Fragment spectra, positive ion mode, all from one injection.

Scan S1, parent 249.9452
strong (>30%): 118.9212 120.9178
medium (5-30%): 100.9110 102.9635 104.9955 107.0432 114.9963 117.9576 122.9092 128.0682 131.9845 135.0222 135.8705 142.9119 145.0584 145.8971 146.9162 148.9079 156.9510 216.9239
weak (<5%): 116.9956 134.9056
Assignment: Reads as inorganic or metal-containing ion. Retention 1462 s.

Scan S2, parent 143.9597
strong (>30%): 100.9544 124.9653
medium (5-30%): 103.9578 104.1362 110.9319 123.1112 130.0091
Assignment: Reads as inorganic or metal-containing ion. Retention 1485 s.

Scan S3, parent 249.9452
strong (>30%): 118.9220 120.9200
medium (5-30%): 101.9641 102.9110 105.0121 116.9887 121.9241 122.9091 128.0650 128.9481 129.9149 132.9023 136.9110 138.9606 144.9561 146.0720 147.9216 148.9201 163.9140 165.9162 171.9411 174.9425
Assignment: Reads as inorganic or metal-containing ion. Retention 1487 s.

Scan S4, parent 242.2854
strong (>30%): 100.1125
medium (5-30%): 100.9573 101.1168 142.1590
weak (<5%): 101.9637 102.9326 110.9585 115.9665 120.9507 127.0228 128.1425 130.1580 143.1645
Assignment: Tentatively Tetrabutylammonium, CCCC[N+](CCCC)(CCCC)CCCC (C16H36N, [M]+). A better scan would help confirm this. Retention 1513 s.
Candidates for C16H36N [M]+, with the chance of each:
- Tetrabutylammonium, CCCC[N+](CCCC)(CCCC)CCCC: 59%
- other: 41%
Peak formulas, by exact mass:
- 142.1590 = C9H20N+
- 100.1125 = C6H14N+

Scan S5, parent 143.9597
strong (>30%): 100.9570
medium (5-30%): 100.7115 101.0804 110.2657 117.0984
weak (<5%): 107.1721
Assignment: Reads as inorganic or metal-containing ion. A better scan would help confirm this. Retention 1582 s.

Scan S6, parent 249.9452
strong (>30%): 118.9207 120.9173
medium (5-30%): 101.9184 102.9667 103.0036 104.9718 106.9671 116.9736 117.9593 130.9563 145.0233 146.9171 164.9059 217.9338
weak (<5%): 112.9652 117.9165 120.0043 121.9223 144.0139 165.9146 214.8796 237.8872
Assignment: Reads as inorganic or metal-containing ion. Retention 1612 s.

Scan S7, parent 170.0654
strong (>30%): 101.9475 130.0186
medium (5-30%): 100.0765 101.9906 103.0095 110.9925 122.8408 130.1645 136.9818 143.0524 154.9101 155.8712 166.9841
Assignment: Losses from the precursor: C3H9N to 110.9925. No formula scored well. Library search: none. Retention 1629 s.

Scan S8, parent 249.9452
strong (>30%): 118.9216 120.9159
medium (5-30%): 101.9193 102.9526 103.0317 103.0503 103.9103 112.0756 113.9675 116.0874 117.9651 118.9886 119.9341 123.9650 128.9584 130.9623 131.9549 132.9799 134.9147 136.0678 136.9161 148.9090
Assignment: Reads as inorganic or metal-containing ion. Retention 1648 s.

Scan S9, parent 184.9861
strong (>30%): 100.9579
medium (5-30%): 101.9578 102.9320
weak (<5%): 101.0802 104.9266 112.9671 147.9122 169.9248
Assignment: Reads as inorganic or metal-containing ion. Retention 1666 s.

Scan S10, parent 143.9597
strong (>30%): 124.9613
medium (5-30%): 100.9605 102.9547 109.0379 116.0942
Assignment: Reads as inorganic or metal-containing ion. Retention 1681 s.

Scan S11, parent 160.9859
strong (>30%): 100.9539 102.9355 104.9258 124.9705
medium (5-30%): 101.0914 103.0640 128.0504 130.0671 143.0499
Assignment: Reads as inorganic or metal-containing ion. Retention 1693 s.

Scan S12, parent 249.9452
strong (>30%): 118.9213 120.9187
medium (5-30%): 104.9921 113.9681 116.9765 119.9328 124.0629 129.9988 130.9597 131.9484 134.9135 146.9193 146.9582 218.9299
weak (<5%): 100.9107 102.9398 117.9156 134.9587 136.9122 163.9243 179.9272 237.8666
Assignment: Reads as inorganic or metal-containing ion. Retention 1711 s.

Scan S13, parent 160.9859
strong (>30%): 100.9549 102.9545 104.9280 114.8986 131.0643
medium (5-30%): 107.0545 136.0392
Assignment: Reads as inorganic or metal-containing ion. Retention 1766 s.

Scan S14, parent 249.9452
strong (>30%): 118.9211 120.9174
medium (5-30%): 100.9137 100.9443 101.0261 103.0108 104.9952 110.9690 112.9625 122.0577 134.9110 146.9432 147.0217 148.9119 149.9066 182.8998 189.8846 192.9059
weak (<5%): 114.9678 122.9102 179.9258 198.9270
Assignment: Reads as inorganic or metal-containing ion. Retention 1766 s.

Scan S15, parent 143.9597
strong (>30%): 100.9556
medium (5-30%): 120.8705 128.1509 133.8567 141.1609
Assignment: Reads as inorganic or metal-containing ion. Retention 1768 s.

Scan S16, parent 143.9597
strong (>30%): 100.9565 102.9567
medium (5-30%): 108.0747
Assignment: Reads as inorganic or metal-containing ion. A better scan would help confirm this. Retention 1806 s.

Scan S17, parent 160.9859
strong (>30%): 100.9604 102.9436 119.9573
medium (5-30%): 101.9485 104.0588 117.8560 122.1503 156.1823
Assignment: Reads as inorganic or metal-containing ion. Retention 1823 s.

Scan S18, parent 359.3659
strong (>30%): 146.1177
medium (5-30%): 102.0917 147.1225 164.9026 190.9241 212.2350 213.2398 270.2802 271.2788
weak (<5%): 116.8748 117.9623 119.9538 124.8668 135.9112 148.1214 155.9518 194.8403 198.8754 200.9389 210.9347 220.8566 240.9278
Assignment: Candidate ion formulas, none certain: C21H47N2O2+, score 0.09. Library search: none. Retention 1824 s.

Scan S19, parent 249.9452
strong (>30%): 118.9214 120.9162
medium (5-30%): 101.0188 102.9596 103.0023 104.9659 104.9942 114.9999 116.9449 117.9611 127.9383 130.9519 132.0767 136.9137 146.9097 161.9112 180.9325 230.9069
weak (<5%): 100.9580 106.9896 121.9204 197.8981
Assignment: Reads as inorganic or metal-containing ion. Retention 1887 s.

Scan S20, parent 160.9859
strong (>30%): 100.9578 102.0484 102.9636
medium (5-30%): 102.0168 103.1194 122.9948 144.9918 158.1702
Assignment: Reads as inorganic or metal-containing ion. A better scan would help confirm this. Retention 1901 s.

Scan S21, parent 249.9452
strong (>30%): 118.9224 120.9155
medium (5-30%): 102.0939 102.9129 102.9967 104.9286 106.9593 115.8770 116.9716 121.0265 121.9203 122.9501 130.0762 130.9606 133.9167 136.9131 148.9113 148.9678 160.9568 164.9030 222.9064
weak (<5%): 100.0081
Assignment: Reads as inorganic or metal-containing ion. Retention 1913 s.

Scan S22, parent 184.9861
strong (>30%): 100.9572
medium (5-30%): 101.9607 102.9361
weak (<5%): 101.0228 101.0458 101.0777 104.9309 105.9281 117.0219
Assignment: Reads as inorganic or metal-containing ion. Retention 1921 s.

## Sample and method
Instrument: 6530 QTOF/MS
Sample: run type: blank
Data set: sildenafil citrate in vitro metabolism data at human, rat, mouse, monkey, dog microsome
